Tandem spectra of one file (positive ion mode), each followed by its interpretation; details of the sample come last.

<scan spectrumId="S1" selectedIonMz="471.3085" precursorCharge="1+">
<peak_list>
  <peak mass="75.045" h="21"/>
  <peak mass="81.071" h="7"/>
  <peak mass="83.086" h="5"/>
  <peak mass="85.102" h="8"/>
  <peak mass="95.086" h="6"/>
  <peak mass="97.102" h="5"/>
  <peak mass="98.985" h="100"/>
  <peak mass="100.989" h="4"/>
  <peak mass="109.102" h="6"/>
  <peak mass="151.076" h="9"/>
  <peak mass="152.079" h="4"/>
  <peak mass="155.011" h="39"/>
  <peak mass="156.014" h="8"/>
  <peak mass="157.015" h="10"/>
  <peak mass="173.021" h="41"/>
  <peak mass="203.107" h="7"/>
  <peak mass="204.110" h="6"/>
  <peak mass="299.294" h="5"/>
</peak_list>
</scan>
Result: A weak lead: LPG O-16:0, C22H47O8P, [M+H]+. Estimated probability 0.65. RT = 9.6 min.
Assigned peaks: 299.294 C19H39O2+; 203.107 C13H15O2+; 173.021 C3H10O6P+; 155.011 C3H8O5P+; 151.076 C9H11O2+; 109.102 C8H13+; 98.985 H4O4P+; 97.102 C7H13+; 95.086 C7H11+; 85.102 C6H13+; 83.086 C6H11+; 81.071 C6H9+; 75.045 C3H7O2+

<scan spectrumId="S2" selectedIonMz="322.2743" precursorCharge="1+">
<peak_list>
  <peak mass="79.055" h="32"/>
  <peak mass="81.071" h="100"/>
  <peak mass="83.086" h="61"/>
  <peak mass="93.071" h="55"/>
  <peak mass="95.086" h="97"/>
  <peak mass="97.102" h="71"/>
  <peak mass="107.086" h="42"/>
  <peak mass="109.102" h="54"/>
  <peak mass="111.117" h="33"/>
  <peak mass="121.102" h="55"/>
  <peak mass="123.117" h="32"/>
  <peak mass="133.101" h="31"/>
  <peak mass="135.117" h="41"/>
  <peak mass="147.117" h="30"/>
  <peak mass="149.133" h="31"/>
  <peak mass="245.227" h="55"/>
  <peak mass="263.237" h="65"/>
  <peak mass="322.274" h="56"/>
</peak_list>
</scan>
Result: A weak lead: NAE 18:3, C20H35NO2, [M+H]+. Estimated probability 0.57. RT = 9.5 min.
Assigned peaks: 322.274 C20H36NO2+ precursor; 263.237 C18H31O+ (C2H5NO lost); 245.227 C18H29+ (C2H7NO2 lost); 149.133 C11H17+; 147.117 C11H15+; 135.117 C10H15+; 133.101 C10H13+; 123.117 C9H15+; 121.102 C9H13+; 111.117 C8H15+; 109.102 C8H13+; 107.086 C8H11+; 97.102 C7H13+; 95.086 C7H11+; 93.071 C7H9+; 83.086 C6H11+; 81.071 C6H9+; 79.055 C6H7+

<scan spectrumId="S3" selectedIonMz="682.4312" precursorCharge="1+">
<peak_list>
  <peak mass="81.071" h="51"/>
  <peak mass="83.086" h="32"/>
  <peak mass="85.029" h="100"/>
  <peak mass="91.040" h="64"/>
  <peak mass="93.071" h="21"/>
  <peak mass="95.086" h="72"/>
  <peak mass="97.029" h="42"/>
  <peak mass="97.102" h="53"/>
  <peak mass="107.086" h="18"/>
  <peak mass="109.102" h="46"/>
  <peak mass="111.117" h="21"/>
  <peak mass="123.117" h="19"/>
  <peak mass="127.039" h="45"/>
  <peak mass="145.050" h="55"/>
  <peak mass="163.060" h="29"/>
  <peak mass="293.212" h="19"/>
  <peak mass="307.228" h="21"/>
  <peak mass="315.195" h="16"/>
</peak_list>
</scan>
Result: Small ions: 123.117 C9H15+, 111.117 C8H15+, 109.102 C8H13+, 107.086 C8H11+, 97.102 C7H13+, 97.029 C5H5O2+, 95.086 C7H11+, 93.071 C7H9+, 91.040 C3H7O3+, 85.029 C4H5O2+, 83.086 C6H11+, 81.071 C6H9+. Formula candidates: C40H60NO8+ (score 0.34, explains 100%). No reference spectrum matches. RT = 9.5 min

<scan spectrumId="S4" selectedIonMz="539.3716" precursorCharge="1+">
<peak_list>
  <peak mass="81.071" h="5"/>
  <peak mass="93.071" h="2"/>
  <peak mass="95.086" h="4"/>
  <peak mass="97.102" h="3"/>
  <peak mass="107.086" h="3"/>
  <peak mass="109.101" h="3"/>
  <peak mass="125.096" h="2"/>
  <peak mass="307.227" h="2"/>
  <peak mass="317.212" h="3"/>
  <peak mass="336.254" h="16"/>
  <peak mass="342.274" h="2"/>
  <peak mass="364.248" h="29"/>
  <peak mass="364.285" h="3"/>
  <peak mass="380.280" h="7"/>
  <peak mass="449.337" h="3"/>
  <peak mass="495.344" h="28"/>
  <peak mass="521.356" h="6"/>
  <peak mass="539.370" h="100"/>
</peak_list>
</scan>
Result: Small ions: 109.101 C8H13+, 107.086 C8H11+, 97.102 C7H13+, 95.086 C7H11+, 93.071 C7H9+, 81.071 C6H9+. Formula candidates: C29H51N2O7+ (score 0.46, explains 91%). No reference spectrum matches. RT = 9.7 min

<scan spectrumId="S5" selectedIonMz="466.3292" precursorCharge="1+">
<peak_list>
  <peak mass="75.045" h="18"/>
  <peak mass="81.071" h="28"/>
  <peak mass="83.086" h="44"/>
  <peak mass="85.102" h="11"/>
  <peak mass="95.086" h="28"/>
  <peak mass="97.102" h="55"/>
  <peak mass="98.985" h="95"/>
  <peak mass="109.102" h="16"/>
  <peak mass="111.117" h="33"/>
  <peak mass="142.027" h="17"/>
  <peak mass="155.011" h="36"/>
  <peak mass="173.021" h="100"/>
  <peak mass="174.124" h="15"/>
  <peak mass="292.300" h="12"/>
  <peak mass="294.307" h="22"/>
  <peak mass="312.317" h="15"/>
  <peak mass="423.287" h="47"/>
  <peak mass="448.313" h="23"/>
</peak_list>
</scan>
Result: Ion C23H49NO6P+, likely [M+H]+ of C23H48NO6P; structure open. Likely class: Glycerophospholipids. Estimated probability 0.97. RT = 9.4 min.
Assigned peaks: 423.287 C21H44O6P+ (C2H5N lost); 292.300 C20H38N+; 173.021 C3H10O6P+; 155.011 C3H8O5P+; 142.027 C2H9NO4P+; 111.117 C8H15+; 109.102 C8H13+; 98.985 H4O4P+; 97.102 C7H13+; 95.086 C7H11+; 85.102 C6H13+; 83.086 C6H11+; 81.071 C6H9+; 75.045 C3H7O2+

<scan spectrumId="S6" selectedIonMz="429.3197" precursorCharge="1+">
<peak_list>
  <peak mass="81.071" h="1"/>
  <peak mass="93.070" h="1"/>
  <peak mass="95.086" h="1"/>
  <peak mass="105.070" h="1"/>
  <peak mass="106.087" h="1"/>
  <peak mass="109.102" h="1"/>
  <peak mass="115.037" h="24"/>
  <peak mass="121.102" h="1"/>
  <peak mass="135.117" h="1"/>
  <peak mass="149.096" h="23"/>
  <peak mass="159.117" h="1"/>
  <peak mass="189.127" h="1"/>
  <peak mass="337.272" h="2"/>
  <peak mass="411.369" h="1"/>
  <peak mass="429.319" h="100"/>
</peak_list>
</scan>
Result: Ion C22H46NaO6+, likely [M+Na]+ of C22H46O6; structure open. Estimated probability 0.74. RT = 9.7 min.
Assigned peaks: 429.319 C22H46NaO6+ precursor; 337.272 C19H38NaO3+ (C3H8O3 lost); 149.096 C10H13O+; 115.037 C3H8NaO3+; 95.086 C7H11+; 81.071 C6H9+

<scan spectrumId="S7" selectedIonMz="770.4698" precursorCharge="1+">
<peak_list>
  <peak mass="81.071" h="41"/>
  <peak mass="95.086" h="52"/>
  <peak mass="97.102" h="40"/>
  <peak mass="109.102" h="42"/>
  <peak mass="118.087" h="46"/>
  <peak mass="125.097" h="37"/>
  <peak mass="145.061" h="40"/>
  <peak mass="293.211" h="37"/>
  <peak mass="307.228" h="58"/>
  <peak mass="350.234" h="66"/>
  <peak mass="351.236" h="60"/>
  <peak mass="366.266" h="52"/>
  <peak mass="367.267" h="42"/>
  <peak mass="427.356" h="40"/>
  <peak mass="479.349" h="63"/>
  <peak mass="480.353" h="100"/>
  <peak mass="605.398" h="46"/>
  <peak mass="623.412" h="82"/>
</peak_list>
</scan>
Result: Small ions: 145.061 C5H9N2O3+, 125.097 C8H13O+, 118.087 C5H12NO2+, 109.102 C8H13+, 97.102 C7H13+, 95.086 C7H11+, 81.071 C6H9+. No formula scored well. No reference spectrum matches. RT = 9.6 min

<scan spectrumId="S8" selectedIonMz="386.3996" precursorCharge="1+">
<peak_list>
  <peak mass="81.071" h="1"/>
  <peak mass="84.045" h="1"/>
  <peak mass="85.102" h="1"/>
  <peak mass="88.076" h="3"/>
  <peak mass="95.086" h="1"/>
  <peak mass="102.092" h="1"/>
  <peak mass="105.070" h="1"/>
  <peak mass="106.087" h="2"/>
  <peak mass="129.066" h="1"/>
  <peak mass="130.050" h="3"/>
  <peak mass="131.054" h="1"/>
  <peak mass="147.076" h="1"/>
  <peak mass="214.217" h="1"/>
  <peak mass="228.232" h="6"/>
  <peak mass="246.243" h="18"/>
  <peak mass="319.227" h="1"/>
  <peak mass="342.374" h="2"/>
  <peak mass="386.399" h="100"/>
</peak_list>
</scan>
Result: Tentatively didecyl-bis(2-hydroxyethyl)azanium, CCCCCCCCCC[N+](CCO)(CCO)CCCCCCCCCC or a related isomer (C24H52NO2, [M]+). Likely class: Organonitrogen compounds. Estimated probability 0.70. RT = 9.5 min.
Assigned peaks: 386.399 C24H52NO2+ precursor; 342.374 C22H48NO+ (C2H4O lost); 246.243 C14H32NO2+; 228.232 C14H30NO+; 214.217 C13H28NO+; 106.087 C4H12NO2+; 102.092 C5H12NO+; 95.086 C7H11+; 88.076 C4H10NO+; 85.102 C6H13+; 81.071 C6H9+
Ranked candidates for C24H52NO2 [M]+: didecyl-bis(2-hydroxyethyl)azanium, CCCCCCCCCC[N+](CCO)(CCO)CCCCCCCCCC: 70%; other: 30%

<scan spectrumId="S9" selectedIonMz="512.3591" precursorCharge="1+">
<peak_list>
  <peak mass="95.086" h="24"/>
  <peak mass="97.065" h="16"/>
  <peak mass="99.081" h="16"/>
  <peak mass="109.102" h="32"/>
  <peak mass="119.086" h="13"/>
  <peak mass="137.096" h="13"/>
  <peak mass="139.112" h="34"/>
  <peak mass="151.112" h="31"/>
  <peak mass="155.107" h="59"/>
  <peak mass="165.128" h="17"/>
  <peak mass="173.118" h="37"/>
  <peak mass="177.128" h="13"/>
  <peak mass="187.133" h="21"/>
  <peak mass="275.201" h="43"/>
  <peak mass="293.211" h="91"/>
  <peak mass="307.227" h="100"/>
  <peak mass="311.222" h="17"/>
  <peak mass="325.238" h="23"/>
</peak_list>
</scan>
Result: Formula candidates: C28H50NO7+ (score 0.79, explains 100%). Under C28H50NO7+: peaks explained: 325.238 C19H33O4+, 311.222 C18H31O4+, 307.227 C19H31O3+, 293.211 C18H29O3+, 275.201 C18H27O2+, 187.133 C10H19O3+, 177.128 C12H17O+, 173.118 C9H17O3+, 165.128 C11H17O+, 155.107 C9H15O2+, 151.112 C10H15O+, 139.112 C9H15O+, 137.096 C9H13O+, 119.086 C9H11+, 109.102 C8H13+, 99.081 C6H11O+, 97.065 C6H9O+, 95.086 C7H11+. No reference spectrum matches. RT = 9.4 min

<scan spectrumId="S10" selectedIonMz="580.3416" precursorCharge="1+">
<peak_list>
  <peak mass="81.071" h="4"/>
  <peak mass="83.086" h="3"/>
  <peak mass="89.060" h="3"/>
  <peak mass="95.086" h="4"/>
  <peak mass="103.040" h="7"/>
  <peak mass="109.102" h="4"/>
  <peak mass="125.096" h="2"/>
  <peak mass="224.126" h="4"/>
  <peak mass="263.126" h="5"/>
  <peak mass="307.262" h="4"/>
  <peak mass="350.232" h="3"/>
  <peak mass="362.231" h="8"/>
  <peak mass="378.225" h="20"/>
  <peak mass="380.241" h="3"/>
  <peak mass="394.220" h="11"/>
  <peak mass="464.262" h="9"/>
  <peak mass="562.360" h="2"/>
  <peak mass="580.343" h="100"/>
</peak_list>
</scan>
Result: Small ions: 109.102 C8H13+, 103.040 C4H7O3+, 95.086 C7H11+, 89.060 C4H9O2+, 83.086 C6H11+, 81.071 C6H9+. Possible markers: 89.060 (polyethylene glycol unit). No formula scored well. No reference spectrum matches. RT = 9.4 min

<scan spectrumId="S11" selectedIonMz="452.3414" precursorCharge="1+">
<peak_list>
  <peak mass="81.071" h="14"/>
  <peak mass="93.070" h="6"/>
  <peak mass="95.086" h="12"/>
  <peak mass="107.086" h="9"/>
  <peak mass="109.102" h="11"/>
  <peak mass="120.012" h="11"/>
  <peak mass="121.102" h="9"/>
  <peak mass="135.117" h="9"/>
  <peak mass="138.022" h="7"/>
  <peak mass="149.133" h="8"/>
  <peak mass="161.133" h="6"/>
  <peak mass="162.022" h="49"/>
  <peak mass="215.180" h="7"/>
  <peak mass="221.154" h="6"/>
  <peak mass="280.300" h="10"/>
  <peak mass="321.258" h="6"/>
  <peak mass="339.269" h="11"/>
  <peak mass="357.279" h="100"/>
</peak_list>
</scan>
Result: Small ions: 161.133 C12H17+, 149.133 C11H17+, 135.117 C10H15+, 121.102 C9H13+, 109.102 C8H13+, 107.086 C8H11+, 95.086 C7H11+, 93.070 C7H9+, 81.071 C6H9+. No formula scored well. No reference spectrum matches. RT = 9.5 min

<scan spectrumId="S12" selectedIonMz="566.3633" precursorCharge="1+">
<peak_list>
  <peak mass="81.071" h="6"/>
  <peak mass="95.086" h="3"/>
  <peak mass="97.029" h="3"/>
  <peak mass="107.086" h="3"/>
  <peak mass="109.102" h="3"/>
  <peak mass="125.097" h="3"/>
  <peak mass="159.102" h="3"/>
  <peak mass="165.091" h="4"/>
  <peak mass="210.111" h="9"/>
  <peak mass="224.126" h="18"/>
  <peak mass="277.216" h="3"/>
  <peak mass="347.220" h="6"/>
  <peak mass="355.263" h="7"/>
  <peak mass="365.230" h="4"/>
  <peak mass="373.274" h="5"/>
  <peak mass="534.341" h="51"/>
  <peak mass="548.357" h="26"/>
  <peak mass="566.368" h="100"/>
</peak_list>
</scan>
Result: Tentative composition C29H53NNaO8+. Estimated probability 0.57. RT = 9.4 min.
Assigned peaks: 566.368 C29H53NNaO8+ precursor; 548.357 C29H51NNaO7+ (H2O lost); 534.341 C28H49NNaO7+ (CH4O lost); 373.274 C22H38NaO3+; 365.230 C19H34NaO5+; 355.263 C22H36NaO2+; 347.220 C19H32NaO4+; 224.126 C10H19NNaO3+; 210.111 C9H17NNaO3+; 165.091 C10H13O2+; 159.102 C8H15O3+; 125.097 C8H13O+; 109.102 C8H13+; 107.086 C8H11+; 97.029 C5H5O2+; 95.086 C7H11+; 81.071 C6H9+

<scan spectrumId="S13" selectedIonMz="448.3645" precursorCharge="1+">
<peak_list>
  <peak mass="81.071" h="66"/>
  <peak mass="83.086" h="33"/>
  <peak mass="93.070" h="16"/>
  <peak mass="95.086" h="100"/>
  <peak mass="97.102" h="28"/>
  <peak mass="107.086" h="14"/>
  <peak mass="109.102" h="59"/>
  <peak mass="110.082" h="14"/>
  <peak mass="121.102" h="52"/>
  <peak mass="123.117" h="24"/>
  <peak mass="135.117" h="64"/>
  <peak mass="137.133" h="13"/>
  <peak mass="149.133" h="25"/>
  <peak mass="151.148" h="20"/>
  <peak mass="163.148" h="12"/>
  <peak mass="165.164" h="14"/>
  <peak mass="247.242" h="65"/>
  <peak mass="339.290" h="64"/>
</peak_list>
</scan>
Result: Tentatively Diglyceryl monooleate, CCCCCCCCC=CCCCCCCCC(=O)OCC(O)COCC(O)CO or a related isomer (C24H46O6, [M+NH4]+). Likely class: Glycerolipids. Estimated probability 0.51. RT = 9.5 min.
Assigned peaks: 339.290 C21H39O3+; 165.164 C12H21+; 163.148 C12H19+; 151.148 C11H19+; 149.133 C11H17+; 137.133 C10H17+; 135.117 C10H15+; 123.117 C9H15+; 121.102 C9H13+; 109.102 C8H13+; 107.086 C8H11+; 97.102 C7H13+; 95.086 C7H11+; 93.070 C7H9+; 83.086 C6H11+; 81.071 C6H9+
Ranked candidates for C24H46O6 [M+NH4]+: Diglyceryl monooleate, CCCCCCCCC=CCCCCCCCC(=O)OCC(O)COCC(O)CO: 28%; [2-(2,3-dihydroxypropoxy)-3-hydroxypropyl] octadec-9-enoate, CCCCCCCCC=CCCCCCCCC(=O)OCC(CO)OCC(O)CO: 9%; CCCCCCCCC=CCCCCCCCC(=O)OC(CO)COCC(O)CO: 6%; other: 57%

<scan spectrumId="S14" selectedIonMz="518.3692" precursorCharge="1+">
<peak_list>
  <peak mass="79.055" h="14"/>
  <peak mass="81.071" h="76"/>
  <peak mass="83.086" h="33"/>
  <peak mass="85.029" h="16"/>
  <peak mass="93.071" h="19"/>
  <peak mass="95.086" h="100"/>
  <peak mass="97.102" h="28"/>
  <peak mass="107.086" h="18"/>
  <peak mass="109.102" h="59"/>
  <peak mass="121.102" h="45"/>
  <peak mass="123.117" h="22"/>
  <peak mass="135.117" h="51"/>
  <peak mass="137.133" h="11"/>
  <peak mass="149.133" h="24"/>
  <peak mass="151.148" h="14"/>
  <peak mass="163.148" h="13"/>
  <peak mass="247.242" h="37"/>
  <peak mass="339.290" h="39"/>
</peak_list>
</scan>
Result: Tentative composition C27H52NO8+. Another ion of the same compound would help confirm this. Estimated probability 0.65. RT = 9.7 min.
Assigned peaks: 339.290 C21H39O3+; 247.242 C18H31+; 163.148 C12H19+; 151.148 C11H19+; 149.133 C11H17+; 137.133 C10H17+; 135.117 C10H15+; 123.117 C9H15+; 121.102 C9H13+; 109.102 C8H13+; 107.086 C8H11+; 97.102 C7H13+; 95.086 C7H11+; 93.071 C7H9+; 85.029 C4H5O2+; 83.086 C6H11+; 81.071 C6H9+; 79.055 C6H7+

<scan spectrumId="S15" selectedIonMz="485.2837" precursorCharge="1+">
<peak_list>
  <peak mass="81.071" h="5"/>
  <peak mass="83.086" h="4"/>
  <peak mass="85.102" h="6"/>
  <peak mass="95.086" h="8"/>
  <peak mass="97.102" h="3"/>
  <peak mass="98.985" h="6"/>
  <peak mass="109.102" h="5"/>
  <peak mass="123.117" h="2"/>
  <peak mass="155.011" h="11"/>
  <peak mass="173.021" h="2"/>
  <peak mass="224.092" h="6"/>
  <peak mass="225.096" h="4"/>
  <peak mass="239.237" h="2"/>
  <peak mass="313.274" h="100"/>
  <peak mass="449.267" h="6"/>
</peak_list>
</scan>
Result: Small ions: 95.086 C7H11+, 85.102 C6H13+, 81.071 C6H9+. No formula scored well. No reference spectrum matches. RT = 9.5 min

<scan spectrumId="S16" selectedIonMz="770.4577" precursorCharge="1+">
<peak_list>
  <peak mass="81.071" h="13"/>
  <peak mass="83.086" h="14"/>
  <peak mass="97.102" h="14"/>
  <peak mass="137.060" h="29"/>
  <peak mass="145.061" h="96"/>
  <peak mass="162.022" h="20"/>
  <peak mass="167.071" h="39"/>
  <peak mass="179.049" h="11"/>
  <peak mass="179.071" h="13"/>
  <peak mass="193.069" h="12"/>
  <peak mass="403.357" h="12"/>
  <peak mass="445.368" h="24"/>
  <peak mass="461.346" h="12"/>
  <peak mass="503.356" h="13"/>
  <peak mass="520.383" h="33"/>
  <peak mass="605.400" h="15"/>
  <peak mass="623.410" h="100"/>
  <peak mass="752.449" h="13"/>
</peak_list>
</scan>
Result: Neutral losses: H2O to 752.449. Small ions: 145.061 C5H9N2O3+, 97.102 C7H13+, 83.086 C6H11+, 81.071 C6H9+. No formula scored well. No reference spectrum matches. RT = 9.6 min

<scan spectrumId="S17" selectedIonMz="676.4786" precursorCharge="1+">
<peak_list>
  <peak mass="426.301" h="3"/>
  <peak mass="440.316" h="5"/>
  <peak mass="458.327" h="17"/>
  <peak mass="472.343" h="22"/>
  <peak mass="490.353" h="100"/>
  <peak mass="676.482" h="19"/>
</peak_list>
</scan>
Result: Formula candidates: C39H66NO8+ (score 0.82, explains 100%); C31H72N3O8P2+ (score 0.18, explains 100%). If right, neutral C39H65NO8, [M+H]+. Under C39H66NO8+: main product ions: 490.353 C29H48NO5+, 472.343 C29H46NO4+, 458.327 C28H44NO4+, 440.316 C28H42NO3+. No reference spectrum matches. RT = 9.5 min

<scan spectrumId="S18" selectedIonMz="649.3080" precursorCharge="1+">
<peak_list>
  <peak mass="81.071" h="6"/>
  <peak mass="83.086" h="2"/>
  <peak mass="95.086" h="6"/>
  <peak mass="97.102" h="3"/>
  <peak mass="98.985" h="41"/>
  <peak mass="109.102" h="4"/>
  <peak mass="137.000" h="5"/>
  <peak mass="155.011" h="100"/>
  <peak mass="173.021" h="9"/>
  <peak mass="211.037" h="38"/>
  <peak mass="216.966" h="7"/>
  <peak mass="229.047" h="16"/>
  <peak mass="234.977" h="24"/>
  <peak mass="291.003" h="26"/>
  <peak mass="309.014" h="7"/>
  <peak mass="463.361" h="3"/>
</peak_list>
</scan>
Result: Tentative composition C27H55O13P2+. Likely class: Glycerophospholipids. Estimated probability 0.61. RT = 9.5 min.
Assigned peaks: 309.014 C6H15O10P2+; 291.003 C6H13O9P2+; 234.977 C3H9O8P2+; 229.047 C6H14O7P+; 216.966 C3H7O7P2+; 211.037 C6H12O6P+; 173.021 C3H10O6P+; 155.011 C3H8O5P+; 137.000 C3H6O4P+; 109.102 C8H13+; 98.985 H4O4P+; 95.086 C7H11+; 81.071 C6H9+

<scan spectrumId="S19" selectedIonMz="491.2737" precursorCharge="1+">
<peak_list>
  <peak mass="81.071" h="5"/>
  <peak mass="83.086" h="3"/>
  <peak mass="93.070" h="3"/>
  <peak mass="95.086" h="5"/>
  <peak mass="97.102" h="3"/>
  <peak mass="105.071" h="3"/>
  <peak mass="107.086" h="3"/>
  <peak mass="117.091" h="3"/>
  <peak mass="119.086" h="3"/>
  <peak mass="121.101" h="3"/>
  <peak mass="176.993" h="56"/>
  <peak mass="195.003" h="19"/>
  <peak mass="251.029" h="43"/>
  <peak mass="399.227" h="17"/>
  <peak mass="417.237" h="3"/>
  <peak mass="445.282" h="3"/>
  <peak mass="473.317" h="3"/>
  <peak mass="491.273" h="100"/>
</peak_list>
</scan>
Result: Probably LPG O-16:1, C22H45O8P, as [M+Na]+. Estimated probability 0.73. RT = 9.7 min.
Assigned peaks: 491.273 C22H45NaO8P+ precursor; 417.237 C19H39NaO6P+ (C3H6O2 lost); 399.227 C19H37NaO5P+ (C3H8O3 lost); 251.029 C6H13NaO7P+; 195.003 C3H9NaO6P+; 176.993 C3H7NaO5P+; 121.101 C9H13+; 119.086 C9H11+; 117.091 C6H13O2+; 107.086 C8H11+; 105.071 C8H9+; 97.102 C7H13+; 95.086 C7H11+; 93.070 C7H9+; 83.086 C6H11+; 81.071 C6H9+

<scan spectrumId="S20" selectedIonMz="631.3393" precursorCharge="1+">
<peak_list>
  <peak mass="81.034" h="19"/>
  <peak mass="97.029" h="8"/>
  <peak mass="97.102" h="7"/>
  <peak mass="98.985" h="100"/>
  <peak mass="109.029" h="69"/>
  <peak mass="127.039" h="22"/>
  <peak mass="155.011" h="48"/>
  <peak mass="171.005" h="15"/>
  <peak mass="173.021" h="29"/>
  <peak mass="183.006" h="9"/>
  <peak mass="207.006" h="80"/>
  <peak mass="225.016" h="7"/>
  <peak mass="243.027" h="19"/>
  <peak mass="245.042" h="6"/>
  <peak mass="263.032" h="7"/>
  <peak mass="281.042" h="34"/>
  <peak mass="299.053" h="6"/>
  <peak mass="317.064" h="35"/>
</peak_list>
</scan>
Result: Small ions: 109.029 C6H5O2+, 97.102 C7H13+, 97.029 C5H5O2+, 81.034 C5H5O+. No formula scored well. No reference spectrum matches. RT = 9.5 min

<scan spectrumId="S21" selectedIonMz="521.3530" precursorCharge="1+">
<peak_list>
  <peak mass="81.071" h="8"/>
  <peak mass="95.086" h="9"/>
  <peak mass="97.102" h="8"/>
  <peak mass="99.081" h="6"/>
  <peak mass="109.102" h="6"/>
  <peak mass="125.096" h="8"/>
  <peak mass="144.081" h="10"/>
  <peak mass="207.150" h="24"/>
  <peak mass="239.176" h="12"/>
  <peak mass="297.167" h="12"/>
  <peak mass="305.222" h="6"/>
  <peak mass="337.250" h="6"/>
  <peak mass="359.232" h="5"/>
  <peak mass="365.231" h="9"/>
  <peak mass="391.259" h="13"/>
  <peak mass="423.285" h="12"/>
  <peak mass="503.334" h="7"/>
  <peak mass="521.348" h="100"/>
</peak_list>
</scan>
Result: Small ions: 144.081 C10H10N+, 109.102 C8H13+, 99.081 C6H11O+, 97.102 C7H13+, 95.086 C7H11+, 81.071 C6H9+. No formula scored well. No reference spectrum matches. RT = 9.5 min

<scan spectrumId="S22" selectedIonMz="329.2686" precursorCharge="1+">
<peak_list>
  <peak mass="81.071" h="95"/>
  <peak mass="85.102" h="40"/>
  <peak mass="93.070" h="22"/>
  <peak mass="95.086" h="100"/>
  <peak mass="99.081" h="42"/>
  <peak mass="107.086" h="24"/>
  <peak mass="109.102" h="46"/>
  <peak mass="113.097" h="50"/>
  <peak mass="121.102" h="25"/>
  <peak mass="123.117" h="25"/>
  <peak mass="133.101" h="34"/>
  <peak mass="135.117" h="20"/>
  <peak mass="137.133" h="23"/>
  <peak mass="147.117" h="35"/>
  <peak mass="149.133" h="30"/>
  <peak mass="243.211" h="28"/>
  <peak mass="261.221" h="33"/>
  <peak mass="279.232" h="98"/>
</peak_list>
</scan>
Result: A weak lead: FA 18:1;O2 methyl ester, C19H36O4, [M+H]+. Estimated probability 0.69. RT = 9.4 min.
Assigned peaks: 279.232 C18H31O2+ (CH6O2 lost); 261.221 C18H29O+ (CH8O3 lost); 243.211 C18H27+ (CH10O4 lost); 149.133 C11H17+; 147.117 C11H15+; 137.133 C10H17+; 135.117 C10H15+; 133.101 C10H13+; 123.117 C9H15+; 121.102 C9H13+; 113.097 C7H13O+; 109.102 C8H13+; 107.086 C8H11+; 99.081 C6H11O+; 95.086 C7H11+; 93.070 C7H9+; 85.102 C6H13+; 81.071 C6H9+

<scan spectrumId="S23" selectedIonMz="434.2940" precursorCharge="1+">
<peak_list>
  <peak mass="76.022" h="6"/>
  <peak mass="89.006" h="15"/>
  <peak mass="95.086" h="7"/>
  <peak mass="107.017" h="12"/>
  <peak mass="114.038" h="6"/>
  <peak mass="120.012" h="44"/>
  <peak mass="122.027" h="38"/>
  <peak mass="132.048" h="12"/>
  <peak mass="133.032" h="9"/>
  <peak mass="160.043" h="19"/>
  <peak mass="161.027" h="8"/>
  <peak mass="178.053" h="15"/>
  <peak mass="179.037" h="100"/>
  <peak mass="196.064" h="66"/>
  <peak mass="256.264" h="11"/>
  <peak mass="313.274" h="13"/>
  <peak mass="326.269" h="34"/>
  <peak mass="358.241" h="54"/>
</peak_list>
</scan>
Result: Tentatively CCCCCCCCCCCCCCCC(=O)NC(CSCC(O)CO)C(=O)O or a related isomer (C22H43NO5S, [M+H]+). Estimated probability 0.50. RT = 9.6 min.
Assigned peaks: 358.241 C19H36NO3S+ (C3H8O2 lost); 326.269 C19H36NO3+; 313.274 C19H37O3+; 256.264 C16H34NO+; 196.064 C6H14NO4S+; 179.037 C6H11O4S+; 178.053 C6H12NO3S+; 161.027 C6H9O3S+; 160.043 C6H10NO2S+; 133.032 C5H9O2S+; 132.048 C5H10NOS+; 122.027 C3H8NO2S+; 120.012 C3H6NO2S+; 114.038 C5H8NS+; 107.017 C3H7O2S+; 95.086 C7H11+; 89.006 C3H5OS+; 76.022 C2H6NS+
Ranked candidates for C22H43NO5S [M+H]+: CCCCCCCCCCCCCCCC(=O)NC(CSCC(O)CO)C(=O)O: 50%; CCCCCCCCCCCCCCCC(=O)NC(CSC(CO)CO)C(=O)O: 9%; other: 41%

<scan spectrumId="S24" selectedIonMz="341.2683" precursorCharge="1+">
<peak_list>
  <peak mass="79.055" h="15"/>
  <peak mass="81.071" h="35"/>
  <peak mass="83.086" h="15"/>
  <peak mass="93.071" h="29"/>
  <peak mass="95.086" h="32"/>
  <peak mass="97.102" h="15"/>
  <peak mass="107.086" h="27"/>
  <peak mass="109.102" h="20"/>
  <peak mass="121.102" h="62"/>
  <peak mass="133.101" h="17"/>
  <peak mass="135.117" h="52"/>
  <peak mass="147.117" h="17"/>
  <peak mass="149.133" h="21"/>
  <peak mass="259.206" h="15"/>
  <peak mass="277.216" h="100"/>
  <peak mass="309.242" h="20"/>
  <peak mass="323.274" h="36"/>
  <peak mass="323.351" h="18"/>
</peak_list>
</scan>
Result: Ion C20H37O4+, likely [M+H]+ of C20H36O4; structure open. Likely class: Fatty Acyls. Estimated probability 0.84. RT = 9.6 min.
Assigned peaks: 309.242 C19H33O3+ (CH4O lost); 277.216 C18H29O2+ (C2H8O2 lost); 259.206 C18H27O+ (C2H10O3 lost); 149.133 C11H17+; 147.117 C11H15+; 135.117 C10H15+; 133.101 C10H13+; 121.102 C9H13+; 109.102 C8H13+; 107.086 C8H11+; 97.102 C7H13+; 95.086 C7H11+; 93.071 C7H9+; 83.086 C6H11+; 81.071 C6H9+; 79.055 C6H7+
Ranked candidates for C20H36O4 [M+H]+: dimethyl (E)-octadec-9-enedioate, COC(=O)CCCCCCCC=CCCCCCCCC(=O)OC: 35%; other: 65%

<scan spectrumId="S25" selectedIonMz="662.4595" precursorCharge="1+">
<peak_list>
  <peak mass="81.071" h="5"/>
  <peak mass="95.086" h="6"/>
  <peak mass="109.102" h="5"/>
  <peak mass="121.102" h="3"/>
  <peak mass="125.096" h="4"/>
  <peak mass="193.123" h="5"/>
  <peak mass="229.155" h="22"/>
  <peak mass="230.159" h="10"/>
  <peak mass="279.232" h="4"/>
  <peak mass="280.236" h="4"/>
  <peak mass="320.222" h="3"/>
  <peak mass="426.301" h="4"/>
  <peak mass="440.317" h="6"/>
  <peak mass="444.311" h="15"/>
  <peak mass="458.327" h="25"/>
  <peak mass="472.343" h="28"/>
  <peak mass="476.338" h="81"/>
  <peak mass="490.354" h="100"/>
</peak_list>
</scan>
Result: Small ions: 95.086 C7H11+, 81.071 C6H9+. No formula scored well. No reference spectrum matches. RT = 9.4 min

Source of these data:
Sample origin: Mus musculus
MS platform: Q Exactive
Preparation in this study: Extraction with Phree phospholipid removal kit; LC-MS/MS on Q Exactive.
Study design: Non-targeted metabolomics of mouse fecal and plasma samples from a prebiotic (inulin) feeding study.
Extract: Phree phospholipid removal kit
Treatment: inulin prebiotic
Material: feces
Dataset: Plasma and Fecal Samples
